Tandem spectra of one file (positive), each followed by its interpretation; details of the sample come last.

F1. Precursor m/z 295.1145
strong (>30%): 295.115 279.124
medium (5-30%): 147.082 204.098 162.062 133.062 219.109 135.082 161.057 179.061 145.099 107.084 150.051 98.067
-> Ion formula probably C13H20NaO6+. This scan alone may not settle the call. Some main peaks are unassigned, so the spectrum may be mixed. Eluted at 2.2 min.

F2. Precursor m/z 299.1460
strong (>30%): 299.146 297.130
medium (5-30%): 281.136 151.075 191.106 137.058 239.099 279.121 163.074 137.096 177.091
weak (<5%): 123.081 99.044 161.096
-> Ion formula probably C13H24NaO6+. Confidence 0.58. Eluted at 2.2 min.
Annotated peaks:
- 99.044 C5H7O2+
- 123.081 C8H11O+
- 137.058 C6H10NaO2+
- 137.096 C9H13O+
- 151.075 C9H11O2+
- 161.096 C11H13O+
- 163.074 C10H11O2+
- 177.091 C11H13O2+
- 191.106 C12H15O2+
- 281.136 C13H22NaO5+
- 299.146 C13H24NaO6+ precursor

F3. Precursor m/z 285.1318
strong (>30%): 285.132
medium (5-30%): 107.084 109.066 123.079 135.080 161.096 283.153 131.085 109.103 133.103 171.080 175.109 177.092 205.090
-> Ion formula probably C14H21O6+. This scan alone may not settle the call. Eluted at 2.5 min.

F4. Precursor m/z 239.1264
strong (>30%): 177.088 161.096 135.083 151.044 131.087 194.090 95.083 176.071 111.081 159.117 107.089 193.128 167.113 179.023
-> Ion formula probably C11H20NaO4+. Another ion of the same compound would help confirm this. Some main peaks are unassigned, so the spectrum may be mixed. Eluted at 2.5 min.

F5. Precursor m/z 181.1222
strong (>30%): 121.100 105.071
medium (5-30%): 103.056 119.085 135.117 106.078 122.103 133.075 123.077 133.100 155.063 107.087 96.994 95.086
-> Ion formula C11H17O2+; adduct and structure open. This scan alone may not settle the call. Some main peaks are unassigned, so the spectrum may be mixed. Eluted at 2.5 min.

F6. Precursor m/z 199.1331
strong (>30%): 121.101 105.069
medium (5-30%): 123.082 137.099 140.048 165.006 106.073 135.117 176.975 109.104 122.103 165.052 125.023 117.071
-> Ion formula probably C11H19O3+. Confidence 0.89. Eluted at 2.5 min.
Annotated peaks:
- 105.069 C8H9+
- 121.101 C9H13+
- 135.117 C10H15+

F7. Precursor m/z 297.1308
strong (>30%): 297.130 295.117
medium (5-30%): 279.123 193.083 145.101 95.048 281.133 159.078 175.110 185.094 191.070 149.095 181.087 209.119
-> Fragments with one fitting formula: 145.101 C11H13+. Eluted at 2.5 min.

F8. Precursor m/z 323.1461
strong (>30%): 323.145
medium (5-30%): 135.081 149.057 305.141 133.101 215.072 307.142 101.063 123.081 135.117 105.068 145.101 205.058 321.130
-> Ion formula probably C15H24NaO6+. Eluted at 2.6 min.

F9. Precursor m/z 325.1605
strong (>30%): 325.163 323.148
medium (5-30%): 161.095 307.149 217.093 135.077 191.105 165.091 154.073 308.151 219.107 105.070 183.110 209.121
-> Ion formula probably C15H26NaO6+. This scan alone may not settle the call. Eluted at 2.6 min.

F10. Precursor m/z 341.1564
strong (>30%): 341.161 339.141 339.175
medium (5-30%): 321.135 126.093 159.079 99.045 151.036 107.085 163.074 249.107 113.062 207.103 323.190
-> Fragments with one fitting formula: 107.085 C8H11+. Eluted at 2.6 min.

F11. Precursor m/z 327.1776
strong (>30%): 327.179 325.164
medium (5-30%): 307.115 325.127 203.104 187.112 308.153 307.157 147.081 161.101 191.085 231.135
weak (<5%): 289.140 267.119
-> Ion formula probably C16H24N4NaO2+. This scan alone may not settle the call. Eluted at 2.7 min.

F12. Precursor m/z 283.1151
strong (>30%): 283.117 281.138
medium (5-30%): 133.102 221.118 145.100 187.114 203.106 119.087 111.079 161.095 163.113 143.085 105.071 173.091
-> Ion formula probably C12H20NaO6+. Another ion of the same compound would help confirm this. Eluted at 2.7 min.

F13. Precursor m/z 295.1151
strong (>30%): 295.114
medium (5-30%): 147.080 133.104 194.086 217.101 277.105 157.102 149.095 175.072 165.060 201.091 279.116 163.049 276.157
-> Ion formula probably C13H20NaO6+. Eluted at 2.7 min.

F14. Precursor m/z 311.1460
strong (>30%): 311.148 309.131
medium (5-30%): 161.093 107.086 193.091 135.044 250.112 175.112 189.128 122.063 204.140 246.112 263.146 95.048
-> Ion formula probably C14H24NaO6+. This scan alone may not settle the call. Eluted at 2.7 min.

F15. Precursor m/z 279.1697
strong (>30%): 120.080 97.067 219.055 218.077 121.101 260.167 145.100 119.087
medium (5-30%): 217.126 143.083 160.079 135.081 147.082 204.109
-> Ion C15H23N2O3+, likely [M+H]+ of C15H22N2O3; structure open. Some main peaks are unassigned, so the spectrum may be mixed. Eluted at 2.8 min.

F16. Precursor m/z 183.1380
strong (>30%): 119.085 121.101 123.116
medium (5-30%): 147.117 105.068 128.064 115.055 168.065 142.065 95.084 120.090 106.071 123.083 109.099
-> Ion C11H19O2+, likely [M+H]+ of C11H18O2; structure open. This scan alone may not settle the call. Confidence 0.72. Eluted at 2.8 min.
Ranked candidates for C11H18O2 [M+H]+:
- 6-(3-hexenyl)tetrahydro-2H-pyran-2-one, CCC=CCCC1CCCC(=O)O1 22%
- 4,7-dimethyl-3,4,4a,5,6,7,8,8a-octahydrochromen-2-one, CC1CCC2C(C)CC(=O)OC2C1 5%
- not listed 73%
Annotated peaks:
- 119.085 C9H11+
- 121.101 C9H13+
- 123.116 C9H15+
- 147.117 C11H15+

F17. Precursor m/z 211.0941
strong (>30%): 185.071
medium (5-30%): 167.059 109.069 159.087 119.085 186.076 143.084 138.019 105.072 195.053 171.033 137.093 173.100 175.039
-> Ion formula probably C9H16NaO4+. This scan alone may not settle the call. Some main peaks are unassigned, so the spectrum may be mixed. Eluted at 2.9 min.

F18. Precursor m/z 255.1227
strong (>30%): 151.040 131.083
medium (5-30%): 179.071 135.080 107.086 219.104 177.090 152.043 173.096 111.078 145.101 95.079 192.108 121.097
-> Ion formula probably C13H19O5+. Eluted at 2.9 min.

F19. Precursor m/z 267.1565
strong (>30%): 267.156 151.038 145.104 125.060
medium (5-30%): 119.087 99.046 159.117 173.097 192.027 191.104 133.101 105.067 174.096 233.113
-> Unassigned. Eluted at 2.9 min.

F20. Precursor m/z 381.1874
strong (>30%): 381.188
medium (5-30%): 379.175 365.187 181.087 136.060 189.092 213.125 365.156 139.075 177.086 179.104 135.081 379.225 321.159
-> Ion formula probably C18H30NaO7+. This scan alone may not settle the call. Eluted at 3.0 min.

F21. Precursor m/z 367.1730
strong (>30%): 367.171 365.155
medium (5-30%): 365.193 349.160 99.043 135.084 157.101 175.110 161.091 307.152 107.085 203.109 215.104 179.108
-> Precursor loses C2H4O2 to 307.152. Fragments with one fitting formula: 157.101 C12H13+, 107.085 C8H11+. Eluted at 3.0 min.

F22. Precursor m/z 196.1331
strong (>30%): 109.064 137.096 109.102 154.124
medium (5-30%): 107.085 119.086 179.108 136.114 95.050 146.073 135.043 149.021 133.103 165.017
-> Ion formula C11H18NO2+; adduct and structure open. This scan alone may not settle the call. Confidence 0.97. Eluted at 3.0 min.
Annotated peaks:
- 95.050 C6H7O+
- 107.085 C8H11+
- 109.064 C7H9O+
- 109.102 C8H13+
- 119.086 C9H11+
- 137.096 C9H13O+
- 146.073 C10H10O+•

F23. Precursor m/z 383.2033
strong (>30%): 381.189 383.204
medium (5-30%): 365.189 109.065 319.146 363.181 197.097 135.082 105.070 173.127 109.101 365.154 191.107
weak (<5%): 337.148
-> Ion formula probably C24H31O2S+. Eluted at 3.0 min.

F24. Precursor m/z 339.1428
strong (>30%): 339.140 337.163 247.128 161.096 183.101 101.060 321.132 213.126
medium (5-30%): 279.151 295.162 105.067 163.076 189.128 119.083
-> Precursor loses H2O to 321.132. Fragments with one fitting formula: 101.060 C5H9O2+. Eluted at 3.0 min.

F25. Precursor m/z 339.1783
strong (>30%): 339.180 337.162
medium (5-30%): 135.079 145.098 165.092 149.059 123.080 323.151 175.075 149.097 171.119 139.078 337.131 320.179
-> Fragments with one fitting formula: 149.097 C10H13O+, 123.080 C8H11O+. Eluted at 3.0 min.

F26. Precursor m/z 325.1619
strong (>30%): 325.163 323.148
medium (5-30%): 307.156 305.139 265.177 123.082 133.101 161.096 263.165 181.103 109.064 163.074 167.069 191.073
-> Ion formula probably C15H26NaO6+. Eluted at 3.1 min.

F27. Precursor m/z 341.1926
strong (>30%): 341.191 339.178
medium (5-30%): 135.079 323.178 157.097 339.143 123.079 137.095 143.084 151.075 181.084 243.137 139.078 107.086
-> Fragments with one fitting formula: 107.086 C8H11+. Eluted at 3.1 min.

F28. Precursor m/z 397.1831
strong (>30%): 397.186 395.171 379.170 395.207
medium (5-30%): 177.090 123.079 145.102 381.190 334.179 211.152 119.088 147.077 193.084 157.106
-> Fragments with one fitting formula: 145.102 C11H13+. Eluted at 3.1 min.

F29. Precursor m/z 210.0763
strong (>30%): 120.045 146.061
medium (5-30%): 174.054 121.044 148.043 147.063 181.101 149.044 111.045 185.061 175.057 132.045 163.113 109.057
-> Ion C10H12NO4+, likely [M+H]+ of C10H11NO4; structure open. This scan alone may not settle the call. Confidence 0.76. Eluted at 3.2 min.
Ranked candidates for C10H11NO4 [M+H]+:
- 2-[[(2S)-2-Hydroxy-1-oxopropyl]amino]benzoic acid, CC(O)C(=O)Nc1ccccc1C(=O)O 34%
- not listed 66%
Annotated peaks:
- 120.045 C7H6NO+
- 132.045 C8H6NO+
- 174.054 C10H8NO2+

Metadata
Organism or sample type: Atta texana
Mass spectrometer: maXis
Run details: material: fungus garden; method: C18 reversed phase LC, maXis Q-TOF, ESI positive; extract: dichloromethane-methanol (2:1); setting: fungus garden layer C
Study: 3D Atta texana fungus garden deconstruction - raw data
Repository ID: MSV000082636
